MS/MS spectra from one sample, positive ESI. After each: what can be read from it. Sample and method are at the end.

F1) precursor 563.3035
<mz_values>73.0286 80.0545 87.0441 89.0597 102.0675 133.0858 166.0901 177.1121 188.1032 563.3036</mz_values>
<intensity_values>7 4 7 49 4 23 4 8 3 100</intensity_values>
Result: Likely formula C25H48O12 ([M+Na]+, ion C25H48NaO12+). This ion alone may not settle the call. Confidence 0.83. Eluted at 4.0 min.
Peaks:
  563.3036 C25H48NaO12+ (precursor)
  177.1121 C8H17O4+
  89.0597 C4H9O2+
  87.0441 C4H7O2+
  73.0286 C3H5O2+

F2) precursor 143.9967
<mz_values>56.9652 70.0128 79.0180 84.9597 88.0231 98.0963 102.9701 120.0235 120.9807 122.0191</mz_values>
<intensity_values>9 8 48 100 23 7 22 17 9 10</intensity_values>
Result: Reads as inorganic or metal-containing ion. This scan alone may not settle the call. Confidence 0.78. Eluted at 4.1 min.

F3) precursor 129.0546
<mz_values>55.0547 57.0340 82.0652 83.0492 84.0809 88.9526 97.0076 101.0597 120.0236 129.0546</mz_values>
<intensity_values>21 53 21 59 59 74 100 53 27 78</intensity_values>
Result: Mass differences fit CO to 101.0597, CH2O2 to 83.0492, C2H2O3 to 55.0547. Fragments with one fitting formula: 101.0597 C5H9O2+, 83.0492 C5H7O+, 57.0340 C3H5O+, 55.0547 C4H7+. Eluted at 4.1 min.

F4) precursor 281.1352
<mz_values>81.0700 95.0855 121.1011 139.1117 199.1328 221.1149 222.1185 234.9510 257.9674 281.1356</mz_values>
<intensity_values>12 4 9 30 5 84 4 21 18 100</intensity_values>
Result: Likely formula C13H22O5 ([M+Na]+, ion C13H22NaO5+). This ion alone may not settle the call. Confidence 0.88. Eluted at 4.2 min.
Peaks:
  281.1356 C13H22NaO5+ (precursor)
  221.1149 C11H18NaO3+ (loss of C2H4O2)
  199.1328 C11H19O3+ (loss of C2H3NaO2)
  139.1117 C9H15O+
  121.1011 C9H13+
  95.0855 C7H11+
  81.0700 C6H9+

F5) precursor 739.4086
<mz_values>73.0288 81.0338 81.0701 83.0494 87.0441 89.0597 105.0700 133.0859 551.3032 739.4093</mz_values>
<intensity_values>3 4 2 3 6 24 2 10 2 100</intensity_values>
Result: Likely formula C33H64O16 ([M+Na]+, ion C33H64NaO16+). This ion alone may not settle the call. Confidence 0.87. Eluted at 4.2 min.
Peaks:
  739.4093 C33H64NaO16+ (precursor)
  551.3032 C24H48NaO12+
  105.0700 C8H9+
  89.0597 C4H9O2+
  87.0441 C4H7O2+
  83.0494 C5H7O+
  81.0701 C6H9+
  81.0338 C5H5O+
  73.0288 C3H5O2+

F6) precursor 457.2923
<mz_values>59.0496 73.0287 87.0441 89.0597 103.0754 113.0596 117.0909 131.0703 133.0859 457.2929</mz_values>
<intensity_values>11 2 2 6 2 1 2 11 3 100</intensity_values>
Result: Best ion formula, uncertain: C26H42NaO5+. This ion alone may not settle the call. Confidence 0.52. Eluted at 4.2 min.
Peaks:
  457.2929 C26H42NaO5+ (precursor)
  131.0703 C6H11O3+
  117.0909 C6H13O2+
  113.0596 C6H9O2+
  103.0754 C5H11O2+
  87.0441 C4H7O2+
  73.0287 C3H5O2+
  59.0496 C3H7O+

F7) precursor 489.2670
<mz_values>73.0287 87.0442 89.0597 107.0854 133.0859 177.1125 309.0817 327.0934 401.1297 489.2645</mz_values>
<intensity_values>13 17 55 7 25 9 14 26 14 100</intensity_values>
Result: Best ion formula, uncertain: C22H42NaO10+. This ion alone may not settle the call. Confidence 0.69. Eluted at 4.2 min.
Peaks:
  489.2645 C22H42NaO10+ (precursor)
  177.1125 C8H17O4+
  107.0854 C8H11+
  89.0597 C4H9O2+
  87.0442 C4H7O2+
  73.0287 C3H5O2+

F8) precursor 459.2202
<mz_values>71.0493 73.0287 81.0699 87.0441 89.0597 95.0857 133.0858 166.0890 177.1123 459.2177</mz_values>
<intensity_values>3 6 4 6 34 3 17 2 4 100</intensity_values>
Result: Fragments with one fitting formula: 95.0857 C7H11+, 89.0597 C4H9O2+, 87.0441 C4H7O2+, 81.0699 C6H9+, 73.0287 C3H5O2+, 71.0493 C4H7O+. Formula candidates: C20H36NaO10+, score 0.22. Eluted at 4.3 min.

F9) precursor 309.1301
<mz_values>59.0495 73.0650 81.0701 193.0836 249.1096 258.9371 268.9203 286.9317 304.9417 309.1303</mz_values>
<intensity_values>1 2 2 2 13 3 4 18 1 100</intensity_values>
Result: Likely formula C14H22O6 ([M+Na]+, ion C14H22NaO6+). Eluted at 4.3 min.

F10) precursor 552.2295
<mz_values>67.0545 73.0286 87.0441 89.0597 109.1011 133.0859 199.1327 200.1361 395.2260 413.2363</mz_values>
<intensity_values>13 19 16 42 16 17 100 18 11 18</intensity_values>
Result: Fragments with one fitting formula: 109.1011 C8H13+, 89.0597 C4H9O2+, 87.0441 C4H7O2+, 73.0286 C3H5O2+, 67.0545 C5H7+. Formula candidates: C20H40N3NaO11P+, score 0.19. Eluted at 4.3 min.

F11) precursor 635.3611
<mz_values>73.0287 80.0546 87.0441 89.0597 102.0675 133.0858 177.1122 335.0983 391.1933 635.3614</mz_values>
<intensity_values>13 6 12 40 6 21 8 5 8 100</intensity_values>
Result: Fragments with one fitting formula: 89.0597 C4H9O2+, 87.0441 C4H7O2+, 73.0287 C3H5O2+. Eluted at 4.3 min.

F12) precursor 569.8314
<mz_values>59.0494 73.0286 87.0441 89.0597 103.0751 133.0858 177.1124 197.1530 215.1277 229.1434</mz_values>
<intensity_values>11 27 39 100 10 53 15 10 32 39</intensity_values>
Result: Fragments with one fitting formula: 103.0751 C5H11O2+, 89.0597 C4H9O2+, 87.0441 C4H7O2+, 73.0286 C3H5O2+, 59.0494 C3H7O+. Eluted at 4.3 min.

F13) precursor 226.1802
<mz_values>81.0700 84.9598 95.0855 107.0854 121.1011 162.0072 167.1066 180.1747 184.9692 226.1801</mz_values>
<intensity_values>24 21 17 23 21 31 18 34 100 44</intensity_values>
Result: The ion is C13H24NO2+. This scan alone may not settle the call. Confidence 0.95. Eluted at 4.4 min.
Peaks:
  226.1801 C13H24NO2+ (precursor)
  180.1747 C12H22N+ (loss of CH2O2)
  167.1066 C10H15O2+ (loss of C3H9N)
  121.1011 C9H13+
  107.0854 C8H11+
  95.0855 C7H11+
  81.0700 C6H9+

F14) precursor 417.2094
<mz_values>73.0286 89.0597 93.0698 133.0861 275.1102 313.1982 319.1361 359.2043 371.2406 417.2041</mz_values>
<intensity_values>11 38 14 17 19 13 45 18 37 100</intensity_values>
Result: Fragments with one fitting formula: 93.0698 C7H9+, 89.0597 C4H9O2+, 73.0286 C3H5O2+. Eluted at 4.4 min.

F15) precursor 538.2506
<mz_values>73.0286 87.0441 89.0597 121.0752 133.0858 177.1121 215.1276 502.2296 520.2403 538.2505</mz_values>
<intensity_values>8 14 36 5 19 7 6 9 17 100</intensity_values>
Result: Mass differences fit H2O to 520.2403, 2 H2O to 502.2296. Formula candidates: C23H40NO13+, score 0.76. Assuming C23H40NO13+: main product ions: 520.2403 C23H38NO12+, 502.2296 C23H36NO11+, 215.1276 C11H19O4+, 177.1121 C8H17O4+, 89.0597 C4H9O2+, 87.0441 C4H7O2+, 73.0286 C3H5O2+. Eluted at 4.5 min.

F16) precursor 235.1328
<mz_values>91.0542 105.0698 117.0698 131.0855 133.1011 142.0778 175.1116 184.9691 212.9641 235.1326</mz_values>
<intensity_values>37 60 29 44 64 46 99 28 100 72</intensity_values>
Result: The ion is C14H19O3+. Confidence 0.99. Eluted at 4.5 min.
Peaks:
  235.1326 C14H19O3+ (precursor)
  175.1116 C12H15O+ (loss of C2H4O2)
  142.0778 C11H10+•
  131.0855 C10H11+
  117.0698 C9H9+
  105.0698 C8H9+
  91.0542 C7H7+

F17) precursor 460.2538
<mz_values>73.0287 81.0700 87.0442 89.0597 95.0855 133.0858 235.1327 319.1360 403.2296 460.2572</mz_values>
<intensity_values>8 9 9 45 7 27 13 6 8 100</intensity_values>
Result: Formula candidates: C22H38NO9+, score 0.72. Assuming C22H38NO9+: peaks explained: 235.1327 C14H19O3+, 95.0855 C7H11+, 89.0597 C4H9O2+, 87.0442 C4H7O2+, 81.0700 C6H9+, 73.0287 C3H5O2+. Eluted at 4.5 min.

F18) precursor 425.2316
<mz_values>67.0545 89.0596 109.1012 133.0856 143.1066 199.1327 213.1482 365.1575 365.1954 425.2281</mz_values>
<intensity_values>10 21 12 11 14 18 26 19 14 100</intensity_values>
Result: [M+Na]+ of C24H34O5; a weak lead is Dehydrocholic acid, CC(CCC(=O)O)C1CCC2C3C(=O)CC4CC(=O)CCC4(C)C3CC(=O)C12C or something close to it. This ion alone may not settle the call. Confidence 0.53. Eluted at 4.5 min.
Peaks:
  425.2281 C24H34NaO5+ (precursor)
  213.1482 C12H21O3+
  199.1327 C11H19O3+
  143.1066 C8H15O2+
  109.1012 C8H13+
  67.0545 C5H7+

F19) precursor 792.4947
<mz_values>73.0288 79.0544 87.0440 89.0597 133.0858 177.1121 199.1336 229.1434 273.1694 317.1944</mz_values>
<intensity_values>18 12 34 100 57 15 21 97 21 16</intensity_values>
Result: Likely formula C36H70O17 ([M+NH4]+, ion C36H74NO17+). Confidence 0.82. Eluted at 4.5 min.
Chance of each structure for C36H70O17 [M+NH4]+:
  O=C(O)CCCCCCCCC(=O)OCCOCCOCCOCCOCCOCCOCCOCCOCCOCCOCCOCCOCCO (in silico), p=10%
  something else, p=90%
Peaks:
  273.1694 C14H25O5+
  229.1434 C12H21O4+
  199.1336 C11H19O3+
  177.1121 C8H17O4+
  89.0597 C4H9O2+
  87.0440 C4H7O2+
  79.0544 C6H7+
  73.0288 C3H5O2+

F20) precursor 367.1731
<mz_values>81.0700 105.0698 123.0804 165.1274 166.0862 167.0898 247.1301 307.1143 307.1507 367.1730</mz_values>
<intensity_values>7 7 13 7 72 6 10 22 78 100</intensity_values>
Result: Likely formula C17H28O7 ([M+Na]+, ion C17H28NaO7+). Confidence 0.90. Eluted at 4.5 min.
Peaks:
  367.1730 C17H28NaO7+ (precursor)
  307.1507 C15H24NaO5+ (loss of C2H4O2)
  307.1143 C14H20NaO6+ (loss of C3H8O)
  247.1301 C13H20NaO3+
  165.1274 C11H17O+
  123.0804 C8H11O+
  105.0698 C8H9+
  81.0700 C6H9+

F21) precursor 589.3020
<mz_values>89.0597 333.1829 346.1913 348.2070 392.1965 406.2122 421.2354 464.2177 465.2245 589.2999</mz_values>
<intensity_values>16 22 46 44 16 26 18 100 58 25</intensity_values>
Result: Likely formula C33H40N4O6 ([M+H]+, ion C33H41N4O6+). Confidence 0.75. Eluted at 4.5 min.
Chance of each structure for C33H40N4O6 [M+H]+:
  CC=C1C(=CC2=NC(=Cc3[nH]c(CC4NC(=O)C(CC)=C4C)c(C)c3CCC(=O)O)C(CCC(=O)O)=C2C)NC(=O)C1C (in silico), p=10%
  something else, p=90%
Peaks:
  589.2999 C33H41N4O6+ (precursor)
  465.2245 C26H31N3O5+•
  464.2177 C26H30N3O5+
  421.2354 C25H31N3O3+•
  406.2122 C24H28N3O3+
  392.1965 C23H26N3O3+
  348.2070 C22H26N3O+
  346.1913 C22H24N3O+
  333.1829 C21H23N3O+•

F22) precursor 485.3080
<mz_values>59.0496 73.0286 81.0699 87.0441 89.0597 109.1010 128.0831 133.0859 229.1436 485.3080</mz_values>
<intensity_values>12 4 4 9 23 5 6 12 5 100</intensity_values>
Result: Fragments with one fitting formula: 109.1010 C8H13+, 89.0597 C4H9O2+, 87.0441 C4H7O2+, 81.0699 C6H9+, 73.0286 C3H5O2+, 59.0496 C3H7O+. Formula candidates: C24H46NaO8+, score 0.22. Eluted at 4.6 min.

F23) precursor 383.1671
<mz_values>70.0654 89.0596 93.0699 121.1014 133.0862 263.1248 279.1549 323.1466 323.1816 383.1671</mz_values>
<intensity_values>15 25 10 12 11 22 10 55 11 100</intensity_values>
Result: Mass differences fit C2H4O2 to 323.1466. Fragments with one fitting formula: 121.1014 C9H13+, 93.0699 C7H9+, 89.0596 C4H9O2+, 70.0654 C4H8N+. Eluted at 4.6 min.

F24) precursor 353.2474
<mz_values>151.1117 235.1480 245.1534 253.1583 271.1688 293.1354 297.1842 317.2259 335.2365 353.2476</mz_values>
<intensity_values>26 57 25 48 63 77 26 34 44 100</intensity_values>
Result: The ion is C24H33O2+. Likely class: Steroids and steroid derivatives. Confidence 0.99. Eluted at 4.6 min.
Peaks:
  353.2476 C24H33O2+ (precursor)
  335.2365 C24H31O+ (loss of H2O)
  317.2259 C24H29+ (loss of 2 H2O)
  297.1842 C20H25O2+ (loss of C4H8)
  271.1688 C18H23O2+ (loss of C6H10)
  253.1583 C18H21O+
  245.1534 C16H21O2+
  235.1480 C18H19+
  151.1117 C10H15O+

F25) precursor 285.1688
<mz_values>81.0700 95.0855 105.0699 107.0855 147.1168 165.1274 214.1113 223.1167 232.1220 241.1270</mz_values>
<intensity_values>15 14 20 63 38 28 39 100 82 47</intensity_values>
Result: Likely formula C15H24O5 ([M+H]+, ion C15H25O5+). Much of the strong signal is not assigned to this ion. Eluted at 4.6 min.

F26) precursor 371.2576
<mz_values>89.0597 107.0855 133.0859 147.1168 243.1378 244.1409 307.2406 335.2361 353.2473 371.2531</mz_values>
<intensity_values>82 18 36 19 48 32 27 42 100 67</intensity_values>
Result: Mass differences fit H2O to 353.2473, 2 H2O to 335.2361, CH2O2 + H2O to 307.2406. Fragments with one fitting formula: 147.1168 C11H15+, 107.0855 C8H11+, 89.0597 C4H9O2+. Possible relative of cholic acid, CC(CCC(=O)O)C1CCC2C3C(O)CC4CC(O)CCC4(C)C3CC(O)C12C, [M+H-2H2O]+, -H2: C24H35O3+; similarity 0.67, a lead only. Eluted at 4.6 min.

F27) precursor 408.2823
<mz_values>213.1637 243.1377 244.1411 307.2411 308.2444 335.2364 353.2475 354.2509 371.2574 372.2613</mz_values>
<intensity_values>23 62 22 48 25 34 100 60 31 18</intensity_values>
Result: Likely formula C24H38O5 ([M+H]+, ion C24H39O5+). Likely class: Steroids and steroid derivatives. The selected precursor is its M+1 isotope peak. Confidence 0.76. Eluted at 4.6 min.

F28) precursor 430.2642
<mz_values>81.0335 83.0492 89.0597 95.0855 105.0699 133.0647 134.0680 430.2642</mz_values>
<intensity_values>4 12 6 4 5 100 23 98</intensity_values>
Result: Fragments with one fitting formula: 89.0597 C4H9O2+, 83.0492 C5H7O+. Formula candidates: C18H40NO10+, score 0.43. Eluted at 4.6 min.

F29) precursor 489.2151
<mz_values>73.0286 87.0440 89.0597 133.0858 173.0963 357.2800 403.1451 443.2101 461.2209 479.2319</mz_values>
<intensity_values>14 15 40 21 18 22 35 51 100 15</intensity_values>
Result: Mass differences fit CO to 461.2209, CH2O2 to 443.2101. Fragments with one fitting formula: 89.0597 C4H9O2+, 87.0440 C4H7O2+, 73.0286 C3H5O2+. Eluted at 4.6 min.

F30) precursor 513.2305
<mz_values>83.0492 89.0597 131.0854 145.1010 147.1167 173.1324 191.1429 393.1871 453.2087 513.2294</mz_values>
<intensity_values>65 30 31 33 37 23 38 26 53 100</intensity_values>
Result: Likely formula C23H38O11 ([M+Na]+, ion C23H38NaO11+). This ion alone may not settle the call. Confidence 0.79. Eluted at 4.6 min.
Peaks:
  513.2294 C23H38NaO11+ (precursor)
  453.2087 C21H34NaO9+ (loss of C2H4O2)
  393.1871 C19H30NaO7+
  191.1429 C13H19O+
  173.1324 C13H17+
  147.1167 C11H15+
  145.1010 C11H13+
  131.0854 C10H11+
  89.0597 C4H9O2+
  83.0492 C5H7O+

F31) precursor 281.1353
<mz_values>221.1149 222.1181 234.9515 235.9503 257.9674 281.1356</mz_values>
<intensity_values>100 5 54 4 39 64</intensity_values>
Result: Reads as metal adduct ion. Confidence 0.56. Eluted at 4.7 min.

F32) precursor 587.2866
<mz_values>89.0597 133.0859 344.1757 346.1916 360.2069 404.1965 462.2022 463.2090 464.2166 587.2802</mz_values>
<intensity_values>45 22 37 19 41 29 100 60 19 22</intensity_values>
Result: Likely formula C33H38N4O6 ([M+H]+, ion C33H39N4O6+). Confidence 0.87. Eluted at 4.7 min.
Chance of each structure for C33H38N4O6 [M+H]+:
  C=CC1=C(C)C(=O)NC1=CC1=NC(=Cc2[nH]c(CC3NC(=O)C(CC)=C3C)c(C)c2CCC(=O)O)C(CCC(=O)O)=C1C (in silico), p=12%
  something else, p=88%
Peaks:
  587.2802 C33H39N4O6+ (precursor)
  464.2166 C26H30N3O5+
  463.2090 C26H29N3O5+•
  462.2022 C26H28N3O5+
  404.1965 C24H26N3O3+
  360.2069 C23H26N3O+
  346.1916 C22H24N3O+
  344.1757 C22H22N3O+

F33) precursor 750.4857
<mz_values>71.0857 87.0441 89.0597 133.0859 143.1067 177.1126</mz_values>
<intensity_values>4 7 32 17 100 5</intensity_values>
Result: Likely formula C34H68O16 ([M+NH4]+, ion C34H72NO16+). Confidence 0.88. Eluted at 4.7 min.
Chance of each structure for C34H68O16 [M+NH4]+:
  CCCCCC(=O)OCCOCCOCCOCCOCCOCCOCCOCCOCCOCCOCCOCCOCCOCCO (in silico), p=20%
  something else, p=80%
Peaks:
  177.1126 C8H17O4+
  143.1067 C8H15O2+
  89.0597 C4H9O2+
  87.0441 C4H7O2+
  71.0857 C5H11+

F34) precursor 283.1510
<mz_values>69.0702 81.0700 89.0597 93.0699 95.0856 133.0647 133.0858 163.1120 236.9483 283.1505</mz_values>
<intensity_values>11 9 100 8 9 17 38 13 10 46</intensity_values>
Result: Best ion formula, uncertain: C13H24NaO5+. The call may need more than this one scan. Confidence 0.56. Eluted at 4.7 min.
Peaks:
  283.1505 C13H24NaO5+ (precursor)
  163.1120 C11H15O+
  133.0647 C9H9O+
  95.0856 C7H11+
  93.0699 C7H9+
  89.0597 C4H9O2+
  81.0700 C6H9+
  69.0702 C5H9+

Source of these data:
Organism or sample type: Homo sapiens
Mass spectrometer: Q Exactive
Study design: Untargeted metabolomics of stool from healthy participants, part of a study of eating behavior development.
Method: C18 RP-UHPLC, Q Exactive, positive mode
Clinical group: healthy
Extract: ethanol-water (9:1)
Material: stool
Project: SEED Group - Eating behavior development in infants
Keywords: Metabolomics
